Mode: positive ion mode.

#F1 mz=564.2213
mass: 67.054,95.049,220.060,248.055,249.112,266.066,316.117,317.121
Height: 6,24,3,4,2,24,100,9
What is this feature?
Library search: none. Formula: undetermined. Fragments with one fitting formula: 95.049 C6H7O+, 67.054 C5H7+. RT 5.3 min.

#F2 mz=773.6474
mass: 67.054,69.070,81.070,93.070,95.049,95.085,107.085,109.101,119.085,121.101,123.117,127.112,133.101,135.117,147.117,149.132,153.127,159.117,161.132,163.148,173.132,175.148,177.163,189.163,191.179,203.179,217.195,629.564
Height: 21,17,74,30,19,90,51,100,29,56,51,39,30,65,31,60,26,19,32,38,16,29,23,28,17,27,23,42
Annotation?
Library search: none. Formula: undetermined. Fragments with one fitting formula: 173.132 C13H17+, 163.148 C12H19+, 161.132 C12H17+, 159.117 C12H15+, 153.127 C10H17O+, 149.132 C11H17+, 147.117 C11H15+, 135.117 C10H15+, 133.101 C10H13+, 127.112 C8H15O+, 123.117 C9H15+, 121.101 C9H13+, 119.085 C9H11+, 109.101 C8H13+, 107.085 C8H11+, 95.085 C7H11+, 95.049 C6H7O+, 93.070 C7H9+, 81.070 C6H9+, 69.070 C5H9+, 67.054 C5H7+. RT 5.3 min.

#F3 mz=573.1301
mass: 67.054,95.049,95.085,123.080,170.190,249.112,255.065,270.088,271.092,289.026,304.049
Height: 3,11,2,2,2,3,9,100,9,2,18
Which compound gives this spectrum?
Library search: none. Tentative formulas, best first: C21H25N4O15+ 0.16. Fragments with one fitting formula: 95.049 C6H7O+. RT 5.3 min.

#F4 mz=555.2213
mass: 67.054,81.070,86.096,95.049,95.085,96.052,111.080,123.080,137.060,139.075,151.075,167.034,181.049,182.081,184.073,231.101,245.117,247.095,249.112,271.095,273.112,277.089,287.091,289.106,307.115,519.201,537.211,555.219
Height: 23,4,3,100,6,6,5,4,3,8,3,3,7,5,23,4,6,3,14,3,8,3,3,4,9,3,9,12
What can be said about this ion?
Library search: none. Formula: undetermined. Fragments with one fitting formula: 111.080 C7H11O+, 95.085 C7H11+, 95.049 C6H7O+, 67.054 C5H7+. RT 5.3 min.

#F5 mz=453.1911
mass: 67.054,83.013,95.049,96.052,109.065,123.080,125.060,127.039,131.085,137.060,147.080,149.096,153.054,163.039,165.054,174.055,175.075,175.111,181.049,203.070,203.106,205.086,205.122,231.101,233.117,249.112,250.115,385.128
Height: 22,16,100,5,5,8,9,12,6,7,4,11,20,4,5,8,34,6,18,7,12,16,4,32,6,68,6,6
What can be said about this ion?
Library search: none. Tentative formulas, best first: C26H29O7+ 0.25. Fragments with one fitting formula: 153.054 C8H9O3+, 149.096 C10H13O+, 137.060 C8H9O2+, 131.085 C10H11+, 127.039 C6H7O3+, 125.060 C7H9O2+, 123.080 C8H11O+, 109.065 C7H9O+, 95.049 C6H7O+, 83.013 C4H3O2+, 67.054 C5H7+. RT 5.3 min.

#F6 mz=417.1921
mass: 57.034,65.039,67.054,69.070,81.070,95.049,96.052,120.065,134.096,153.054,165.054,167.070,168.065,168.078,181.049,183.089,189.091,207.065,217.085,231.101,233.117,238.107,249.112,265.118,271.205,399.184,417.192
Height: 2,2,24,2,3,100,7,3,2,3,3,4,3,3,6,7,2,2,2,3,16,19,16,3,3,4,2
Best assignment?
Ion C23H29O7+, likely [M+H]+ of C23H28O7; structure open. Confidence 0.79. RT 5.3 min.
Peak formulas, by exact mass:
- 67.054 = C5H7+
- 95.049 = C6H7O+
- 167.070 = C9H11O3+
- 181.049 = C9H9O4+
- 233.117 = C14H17O3+
- 249.112 = C14H17O4+
- 417.192 = precursor
Ranked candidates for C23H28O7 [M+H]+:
- 0.18 JBIR-59, CC=CC=CC(O)=C1C(=O)C(C)=C(O)C2(C)OC3(O)C(C)(O)C(C)=CC(=O)C3(C)C12
- 0.82 not listed

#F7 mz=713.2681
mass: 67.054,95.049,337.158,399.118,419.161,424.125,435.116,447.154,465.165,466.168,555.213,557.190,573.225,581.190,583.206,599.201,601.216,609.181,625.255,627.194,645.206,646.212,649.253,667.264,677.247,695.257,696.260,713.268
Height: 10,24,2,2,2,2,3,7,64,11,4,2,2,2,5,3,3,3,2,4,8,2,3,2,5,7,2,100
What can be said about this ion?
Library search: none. Formula: undetermined. Precursor loses H2O to 695.257, C5H8 to 645.206. Fragments with one fitting formula: 95.049 C6H7O+, 67.054 C5H7+. RT 5.3 min.

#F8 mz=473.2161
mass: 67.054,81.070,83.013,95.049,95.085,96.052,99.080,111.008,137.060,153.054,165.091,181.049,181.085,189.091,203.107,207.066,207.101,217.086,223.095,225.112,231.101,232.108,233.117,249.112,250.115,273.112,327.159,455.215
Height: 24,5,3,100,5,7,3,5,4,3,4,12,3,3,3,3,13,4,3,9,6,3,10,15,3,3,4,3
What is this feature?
Best ion formula, uncertain: C26H33O8+. Confidence 0.78. RT 5.3 min.
Peak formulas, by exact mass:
- 67.054 = C5H7+
- 81.070 = C6H9+
- 95.049 = C6H7O+
- 95.085 = C7H11+
- 111.008 = C5H3O3+
- 137.060 = C8H9O2+
- 181.049 = C9H9O4+
- 207.101 = C12H15O3+
- 225.112 = C12H17O4+
- 231.101 = C14H15O3+
- 233.117 = C14H17O3+
- 249.112 = C14H17O4+

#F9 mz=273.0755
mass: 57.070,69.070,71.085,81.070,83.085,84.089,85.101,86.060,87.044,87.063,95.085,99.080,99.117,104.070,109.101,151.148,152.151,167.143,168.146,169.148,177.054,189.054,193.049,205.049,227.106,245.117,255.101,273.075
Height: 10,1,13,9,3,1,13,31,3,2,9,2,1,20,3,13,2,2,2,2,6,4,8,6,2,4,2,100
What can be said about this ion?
Ion C15H13O5+, likely [M+H]+ of C15H12O5; structure open. RT 5.3 min.

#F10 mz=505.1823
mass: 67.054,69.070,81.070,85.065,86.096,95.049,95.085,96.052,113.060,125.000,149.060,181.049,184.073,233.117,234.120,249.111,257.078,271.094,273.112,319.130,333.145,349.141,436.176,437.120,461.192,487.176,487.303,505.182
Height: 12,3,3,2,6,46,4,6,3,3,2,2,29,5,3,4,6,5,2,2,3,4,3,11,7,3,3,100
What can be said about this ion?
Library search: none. Formula: undetermined. Precursor loses CO2 to 461.192, C5H8 to 437.120. Fragments with one fitting formula: 113.060 C6H9O2+, 95.085 C7H11+, 95.049 C6H7O+, 86.096 C5H12N+, 85.065 C5H9O+, 81.070 C6H9+, 69.070 C5H9+, 67.054 C5H7+. RT 5.4 min.

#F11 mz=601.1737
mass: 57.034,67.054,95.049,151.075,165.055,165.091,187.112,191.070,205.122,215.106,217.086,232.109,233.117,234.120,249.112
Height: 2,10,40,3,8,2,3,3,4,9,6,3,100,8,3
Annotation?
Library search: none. Tentative formulas, best first: C26H33O16+ 0.44. Fragments with one fitting formula: 95.049 C6H7O+, 67.054 C5H7+. RT 5.4 min.

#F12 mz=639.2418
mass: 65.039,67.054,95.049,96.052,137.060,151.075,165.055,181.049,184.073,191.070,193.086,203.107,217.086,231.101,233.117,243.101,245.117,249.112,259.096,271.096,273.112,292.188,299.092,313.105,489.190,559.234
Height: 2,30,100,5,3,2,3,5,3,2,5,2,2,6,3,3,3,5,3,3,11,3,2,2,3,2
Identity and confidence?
Tentatively Cochliodone A, CC(=O)OC1(C)C(=O)C2=COC3(CCCC(C)O3)CC2=C(C2=C3CC4(CCCC(C)O4)OC=C3C(=O)C(C)(OC(C)=O)C2=O)C1=O or a related isomer (C34H38O12, [M+H]+). This scan alone may not settle the call. Confidence 0.63. RT 5.4 min.
Peak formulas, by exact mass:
- 67.054 = C5H7+
- 95.049 = C6H7O+
- 181.049 = C9H9O4+
- 193.086 = C11H13O3+
- 231.101 = C14H15O3+
- 249.112 = C14H17O4+
- 273.112 = C16H17O4+
Ranked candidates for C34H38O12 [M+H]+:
- 0.27 Cochliodone A, CC(=O)OC1(C)C(=O)C2=COC3(CCCC(C)O3)CC2=C(C2=C3CC4(CCCC(C)O4)OC=C3C(=O)C(C)(OC(C)=O)C2=O)C1=O
- 0.03 Cochliodone E, CC(=O)OC1(C)C(=O)C2=COC(CCCC(C)O)=CC2=C(C2=C3C=C(CCCC(C)O)OC=C3C(=O)C(C)(OC(C)=O)C2=O)C1=O
- 0.70 not listed

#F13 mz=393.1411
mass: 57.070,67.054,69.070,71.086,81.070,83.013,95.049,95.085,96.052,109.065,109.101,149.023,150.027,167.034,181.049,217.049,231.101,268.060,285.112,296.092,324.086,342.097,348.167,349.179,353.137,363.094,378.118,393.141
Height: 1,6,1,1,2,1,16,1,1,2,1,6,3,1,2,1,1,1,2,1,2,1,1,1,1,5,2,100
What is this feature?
Ion C20H22N2NaO5+, likely [M+Na]+ of C20H22N2O5; structure open. Confidence 0.78. RT 5.4 min.
Peak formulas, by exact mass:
- 57.070 = C4H9+
- 67.054 = C5H7+
- 69.070 = C5H9+
- 71.086 = C5H11+
- 81.070 = C6H9+
- 83.013 = C4H3O2+
- 95.049 = C6H7O+
- 95.085 = C7H11+
- 109.065 = C7H9O+
- 109.101 = C8H13+
- 149.023 = C8H5O3+
- 167.034 = C8H7O4+
- 181.049 = C9H9O4+
- 217.049 = C12H9O4+
- 231.101 = C14H15O3+
- 268.060 = C15H10NO4+
- 285.112 = C17H17O4+
- 296.092 = C17H14NO4+ loss of C3H8NNaO
- 324.086 = C18H14NO5+ loss of C2H8NNa
- 353.137 = C19H22NaO5+ loss of CN2
- 363.094 = C18H16N2NaO5+ loss of C2H6
- 393.141 = precursor

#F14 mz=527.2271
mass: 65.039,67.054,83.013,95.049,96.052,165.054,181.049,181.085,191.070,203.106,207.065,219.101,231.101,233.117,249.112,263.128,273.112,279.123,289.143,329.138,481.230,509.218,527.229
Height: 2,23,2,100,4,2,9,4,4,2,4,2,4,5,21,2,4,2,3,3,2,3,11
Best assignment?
Ion C29H35O9+, likely [M+H]+ of C29H34O9; structure open. Confidence 0.83. RT 5.4 min.
Peak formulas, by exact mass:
- 67.054 = C5H7+
- 95.049 = C6H7O+
- 181.049 = C9H9O4+
- 231.101 = C14H15O3+
- 233.117 = C14H17O3+
- 249.112 = C14H17O4+
- 273.112 = C16H17O4+
- 527.229 = precursor

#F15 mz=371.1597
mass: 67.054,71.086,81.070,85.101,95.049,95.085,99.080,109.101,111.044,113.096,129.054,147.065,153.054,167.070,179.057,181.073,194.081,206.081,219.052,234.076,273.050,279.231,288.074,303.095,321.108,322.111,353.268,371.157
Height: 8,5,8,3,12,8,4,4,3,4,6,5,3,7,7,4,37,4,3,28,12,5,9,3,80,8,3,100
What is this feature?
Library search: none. Formula: undetermined. Fragments with one fitting formula: 167.070 C9H11O3+, 147.065 C6H11O4+, 129.054 C6H9O3+, 99.080 C6H11O+, 95.085 C7H11+, 95.049 C6H7O+, 81.070 C6H9+, 71.086 C5H11+, 67.054 C5H7+. RT 5.4 min.

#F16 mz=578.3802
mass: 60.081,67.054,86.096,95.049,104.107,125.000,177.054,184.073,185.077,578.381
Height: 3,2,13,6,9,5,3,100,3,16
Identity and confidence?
Ion C29H57NO8P+, likely [M+H]+ of C29H56NO8P; structure open. Confidence 0.81. RT 5.4 min.
Peak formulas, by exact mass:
- 86.096 = C5H12N+
- 95.049 = C6H7O+
- 104.107 = C5H14NO+
- 125.000 = C2H6O4P+
- 184.073 = C5H15NO4P+
- 578.381 = precursor

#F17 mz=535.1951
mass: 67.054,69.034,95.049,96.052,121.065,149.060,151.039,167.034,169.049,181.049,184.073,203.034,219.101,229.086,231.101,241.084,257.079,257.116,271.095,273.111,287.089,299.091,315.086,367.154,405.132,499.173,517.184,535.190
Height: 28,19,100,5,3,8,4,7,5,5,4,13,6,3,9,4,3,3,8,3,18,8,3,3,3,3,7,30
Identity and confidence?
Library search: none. Tentative formulas, best first: C22H35N2O11S+ 0.12. Fragments with one fitting formula: 169.049 C8H9O4+, 95.049 C6H7O+, 69.034 C4H5O+, 67.054 C5H7+. RT 5.4 min.

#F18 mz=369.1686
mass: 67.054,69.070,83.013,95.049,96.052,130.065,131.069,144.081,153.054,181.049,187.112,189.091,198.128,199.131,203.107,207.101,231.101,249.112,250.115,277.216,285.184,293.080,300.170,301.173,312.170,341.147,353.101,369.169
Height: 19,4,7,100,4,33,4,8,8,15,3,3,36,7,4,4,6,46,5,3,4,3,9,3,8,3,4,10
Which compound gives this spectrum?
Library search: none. Formula: undetermined. Fragments with one fitting formula: 153.054 C8H9O3+, 144.081 C10H10N+, 130.065 C9H8N+, 95.049 C6H7O+, 83.013 C4H3O2+, 67.054 C5H7+. Commonly read as 130.065 (indole methylene), though other structures fit. RT 5.4 min.

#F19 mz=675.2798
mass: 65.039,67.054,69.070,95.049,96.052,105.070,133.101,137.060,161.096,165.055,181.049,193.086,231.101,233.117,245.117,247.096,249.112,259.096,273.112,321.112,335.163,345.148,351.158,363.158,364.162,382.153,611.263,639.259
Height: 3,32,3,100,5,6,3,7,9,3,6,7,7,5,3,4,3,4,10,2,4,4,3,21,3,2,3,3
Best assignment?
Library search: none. Tentative formulas, best first: C38H43O11+ 0.26. Fragments with one fitting formula: 137.060 C8H9O2+, 105.070 C8H9+, 95.049 C6H7O+, 67.054 C5H7+. RT 5.4 min.

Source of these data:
Organism listed for the study: Alternaria
Acquired on: Q Exactive
Material: fungal culture extract
Extract: ethyl acetate
Method: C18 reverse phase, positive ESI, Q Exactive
Time: 3 weeks
Study: Chemical and Genetic Fungal Diversity
Accession: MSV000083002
